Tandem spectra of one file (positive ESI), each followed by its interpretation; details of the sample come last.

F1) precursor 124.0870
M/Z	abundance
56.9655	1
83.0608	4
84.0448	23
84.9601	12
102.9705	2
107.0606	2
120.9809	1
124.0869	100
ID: Best ion formula, uncertain: C6H10N3+. RT = 5.1 min

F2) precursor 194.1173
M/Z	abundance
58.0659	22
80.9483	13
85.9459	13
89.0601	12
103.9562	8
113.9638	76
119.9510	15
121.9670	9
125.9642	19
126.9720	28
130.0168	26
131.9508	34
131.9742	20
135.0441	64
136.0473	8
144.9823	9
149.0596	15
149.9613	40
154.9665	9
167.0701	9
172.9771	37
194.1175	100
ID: Composition C11H16NO2+; not identified further. A better scan would help confirm this. Much of the strong signal is not assigned to this ion. RT = 5.1 min

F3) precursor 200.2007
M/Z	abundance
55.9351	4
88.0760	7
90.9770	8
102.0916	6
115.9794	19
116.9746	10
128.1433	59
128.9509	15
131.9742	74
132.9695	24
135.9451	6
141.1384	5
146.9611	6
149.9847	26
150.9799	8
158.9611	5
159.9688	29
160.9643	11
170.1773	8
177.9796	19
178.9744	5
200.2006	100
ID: Composition C12H26NO+; not identified further. A better scan would help confirm this. Much of the strong signal is not assigned to this ion. RT = 5.1 min

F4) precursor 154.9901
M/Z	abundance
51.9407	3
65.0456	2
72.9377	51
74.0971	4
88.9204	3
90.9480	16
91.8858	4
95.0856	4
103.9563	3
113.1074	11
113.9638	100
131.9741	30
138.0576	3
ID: Likely inorganic or metal-containing ion. RT = 5.2 min

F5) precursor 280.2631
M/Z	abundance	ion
55.0550	31	C4H7+
57.0706	42	C4H9+
60.0452	20	C2H6NO+
67.0550	29	C5H7+
69.0705	48	C5H9+
71.0862	21	C5H11+
81.0704	50	C6H9+
82.9454	46
83.0861	47	C6H11+
90.9772	52
95.0859	47	C7H11+
97.1015	54	C7H13+
109.1013	36	C8H13+
111.1172	23	C8H15+
123.1170	27	C9H15+
133.0647	100
133.1013	18	C10H13+
147.1169	20	C11H15+
240.2681	37
245.2262	21	C18H29+ loss of H2O + NH3
263.2365	19	C18H31O+ loss of NH3
280.2636	17	precursor
ID: Best ion formula, uncertain: C18H34NO+. RT = 5.2 min

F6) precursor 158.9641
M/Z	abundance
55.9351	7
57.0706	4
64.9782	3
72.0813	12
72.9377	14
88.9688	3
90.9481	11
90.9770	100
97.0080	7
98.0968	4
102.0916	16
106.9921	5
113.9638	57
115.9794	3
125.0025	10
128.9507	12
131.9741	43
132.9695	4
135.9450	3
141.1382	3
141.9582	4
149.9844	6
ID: Likely inorganic or metal-containing ion. RT = 5.2 min

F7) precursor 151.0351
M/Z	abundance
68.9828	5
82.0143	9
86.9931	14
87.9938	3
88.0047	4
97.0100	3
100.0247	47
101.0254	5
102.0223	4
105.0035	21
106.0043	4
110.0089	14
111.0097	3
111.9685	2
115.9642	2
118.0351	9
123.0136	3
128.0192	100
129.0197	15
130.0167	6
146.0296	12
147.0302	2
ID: Likely magnesium adduct ion: MgC5H7N2O2+. RT = 5.1 min

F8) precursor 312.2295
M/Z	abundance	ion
68.0079	4
69.0706	5	C5H9+
81.0704	5	C6H9+
83.0860	6	C6H11+
90.9772	19
95.0859	5	C7H11+
98.9845	100	H4O4P+
107.9672	19
118.9129	5
128.9536	5
135.1177	4
155.0464	6	C4H12O4P+
177.8230	4
192.9109	5
220.9059	5
241.0737	5
248.9000	22
263.9743	5
266.9106	8
277.2156	8
279.2302	4
279.9379	5
ID: Best ion formula, uncertain: C14H35NO4P+. A better scan would help confirm this. RT = 5.3 min.
Candidates for C14H31O4P [M+NH4]+, with the chance of each: dibutyl hexyl phosphate, CCCCCCOP(=O)(OCCCC)OCCCC 10%; other 90%

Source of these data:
Organism or sample type: Homo sapiens
MS platform: Q Exactive
Material: blood plasma
Title: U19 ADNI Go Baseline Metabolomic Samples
